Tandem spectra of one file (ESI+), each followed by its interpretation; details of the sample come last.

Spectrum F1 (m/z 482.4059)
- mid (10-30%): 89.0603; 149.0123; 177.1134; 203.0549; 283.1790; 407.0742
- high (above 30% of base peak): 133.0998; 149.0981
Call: The ion is C25H56NO7+. This scan alone may not settle the call. Elutes at 8.2 min.

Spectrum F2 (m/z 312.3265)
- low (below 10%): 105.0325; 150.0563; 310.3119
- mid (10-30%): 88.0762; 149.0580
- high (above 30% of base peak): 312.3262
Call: Ion C20H42NO+, likely [M+H]+ of C20H41NO; structure open. Elutes at 9.4 min.

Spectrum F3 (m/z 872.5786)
- low (below 10%): 190.9017; 200.1184 [C14H16O+•]; 203.0540 [C8H11O6+]; 206.1377 [C9H20NO4+]; 359.2054; 417.2467; 475.2872; 533.3332; 591.3782 [C34H56O6P+]; 649.4089; 650.4218 [C36H61NO7P+]; 707.4650; 870.1063
- high (above 30% of base peak): 872.5746 [precursor]
Call: Best ion formula, uncertain: C50H83NO9P+. This scan alone may not settle the call. Confidence 0.70. Elutes at 11.0 min.

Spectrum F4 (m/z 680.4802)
- low (below 10%): 677.4462
- mid (10-30%): 338.1089; 366.1427; 439.2100; 496.2698; 608.3939; 664.4561
- high (above 30% of base peak): 337.1041; 365.1362; 495.2675 [C30H40O4P+ (C12H27N lost)]; 551.3286 [C34H48O4P+ (C8H19N lost)]; 552.3340; 607.3925 [C38H56O4P+ (C4H11N lost)]; 663.4550 [C42H64O4P+ (NH3 lost)]
Call: Tentatively Tris(2,4-di-tert-butylphenyl)phosphate, CC(C)(C)c1ccc(OP(=O)(Oc2ccc(C(C)(C)C)cc2C(C)(C)C)Oc2ccc(C(C)(C)C)cc2C(C)(C)C)c(C(C)(C)C)c1 (C42H63O4P, [M+NH4]+). Confidence 0.70. Elutes at 11.8 min.
Candidates for C42H63O4P [M+NH4]+, with the chance of each: 70% Tris(2,4-di-tert-butylphenyl)phosphate, CC(C)(C)c1ccc(OP(=O)(Oc2ccc(C(C)(C)C)cc2C(C)(C)C)Oc2ccc(C(C)(C)C)cc2C(C)(C)C)c(C(C)(C)C)c1 | 30% none of these

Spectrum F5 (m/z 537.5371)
- low (below 10%): 300.3103; 537.5375 [precursor]
- mid (10-30%): 281.2952 [C18H37N2+]; 283.2825; 299.3062 [C18H39N2O+]
- high (above 30% of base peak): 282.2793 [C18H36NO+]
Call: [M+H]+ of C34H68N2O2; a weak lead is N-[2-(hexadecanoylamino)ethyl]hexadecanamide, CCCCCCCCCCCCCCCC(=O)NCCNC(=O)CCCCCCCCCCCCCCC or something close to it. Likely class: Fatty Acyls. Confidence 0.68. Elutes at 12.0 min.
Candidates for C34H68N2O2 [M+H]+, with the chance of each: 68% N-[2-(hexadecanoylamino)ethyl]hexadecanamide, CCCCCCCCCCCCCCCC(=O)NCCNC(=O)CCCCCCCCCCCCCCC | 32% none of these

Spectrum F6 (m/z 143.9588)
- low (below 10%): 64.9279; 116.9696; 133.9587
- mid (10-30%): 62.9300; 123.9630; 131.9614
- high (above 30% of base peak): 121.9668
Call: Reads as inorganic or metal-containing ion. Confidence 0.80. Elutes at 12.0 min.

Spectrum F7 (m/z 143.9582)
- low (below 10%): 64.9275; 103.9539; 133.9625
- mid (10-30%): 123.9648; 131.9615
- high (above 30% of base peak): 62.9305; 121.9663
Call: Reads as inorganic or metal-containing ion. Confidence 0.80. Elutes at 12.5 min.

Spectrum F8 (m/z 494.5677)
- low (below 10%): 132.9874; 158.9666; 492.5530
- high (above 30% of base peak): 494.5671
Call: Best ion formula, uncertain: C34H72N+. Elutes at 12.7 min.

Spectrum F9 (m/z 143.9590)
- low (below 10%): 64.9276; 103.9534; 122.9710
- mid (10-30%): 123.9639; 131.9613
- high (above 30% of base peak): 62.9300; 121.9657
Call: Reads as inorganic or metal-containing ion. Confidence 0.80. Elutes at 13.1 min.

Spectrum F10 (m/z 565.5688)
- low (below 10%): 158.9631; 226.9501; 300.3078; 328.3367; 337.1035
- mid (10-30%): 281.2952 [C18H37N2+]; 283.2809; 299.3066 [C18H39N2O+]; 309.3286; 311.3135; 565.5632 [precursor]
- high (above 30% of base peak): 282.2803 [C18H36NO+]; 310.3102 [C20H40NO+]; 327.3348 [C20H43N2O+]
Call: Likely N-[2-(hexadecanoylamino)ethyl]octadecanamide, CCCCCCCCCCCCCCCCCC(=O)NCCNC(=O)CCCCCCCCCCCCCCC or a close isomer (C36H72N2O2, [M+H]+). Confidence 0.73. Elutes at 13.1 min.
Candidates for C36H72N2O2 [M+H]+, with the chance of each: 73% N-[2-(hexadecanoylamino)ethyl]octadecanamide, CCCCCCCCCCCCCCCCCC(=O)NCCNC(=O)CCCCCCCCCCCCCCC | 27% none of these

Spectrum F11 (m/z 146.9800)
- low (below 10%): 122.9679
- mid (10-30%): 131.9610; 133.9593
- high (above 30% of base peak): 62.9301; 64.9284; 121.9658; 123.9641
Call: Reads as inorganic or metal-containing ion. Confidence 0.80. Elutes at 13.2 min.

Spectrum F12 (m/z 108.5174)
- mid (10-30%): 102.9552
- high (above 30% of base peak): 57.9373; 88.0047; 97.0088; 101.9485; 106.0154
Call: Reads as inorganic or metal-containing ion. This scan alone may not settle the call. Confidence 0.76. Elutes at 13.2 min.

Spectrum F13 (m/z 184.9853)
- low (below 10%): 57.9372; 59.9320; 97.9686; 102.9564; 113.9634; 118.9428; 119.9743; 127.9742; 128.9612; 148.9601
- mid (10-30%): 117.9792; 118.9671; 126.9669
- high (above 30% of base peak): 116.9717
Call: Reads as inorganic or metal-containing ion. Confidence 0.80. Elutes at 13.2 min.

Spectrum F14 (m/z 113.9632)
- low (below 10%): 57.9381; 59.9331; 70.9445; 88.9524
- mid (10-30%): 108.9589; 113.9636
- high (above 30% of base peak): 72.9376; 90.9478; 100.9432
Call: Reads as inorganic or metal-containing ion. Confidence 0.80. Elutes at 13.3 min.

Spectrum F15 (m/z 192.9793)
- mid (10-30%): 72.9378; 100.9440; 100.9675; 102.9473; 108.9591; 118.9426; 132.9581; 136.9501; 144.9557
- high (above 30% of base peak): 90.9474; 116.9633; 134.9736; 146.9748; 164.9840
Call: Reads as inorganic or metal-containing ion. Confidence 0.80. Elutes at 13.3 min.

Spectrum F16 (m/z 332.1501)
- low (below 10%): 149.0289; 164.9844
- mid (10-30%): 105.0338 [C7H5O+]; 150.0627
- high (above 30% of base peak): 149.0598 [C9H9O2+ (C9H13NO3 lost)]
Call: Likely Diethylene glycol dibenzoate, O=C(OCCOCCOC(=O)c1ccccc1)c1ccccc1 or a close isomer (C18H18O5, [M+NH4]+). Confidence 0.89. Elutes at 13.8 min.
Candidates for C18H18O5 [M+NH4]+, with the chance of each: 49% Diethylene glycol dibenzoate, O=C(OCCOCCOC(=O)c1ccccc1)c1ccccc1 | 51% none of these

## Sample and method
Source given for the study: food metagenome
Mass spectrometer: maXis
Preparation in this study: Food samples extracted following Global FoodOmics protocol; analysed by untargeted LC-MS/MS on a maXis qTOF instrument; injection volume and dilution vary.
Run details: material: Brew Dr. kombucha Happiness flavor; method: dilution 1x
Title: GFOP - subsets - Qemistree
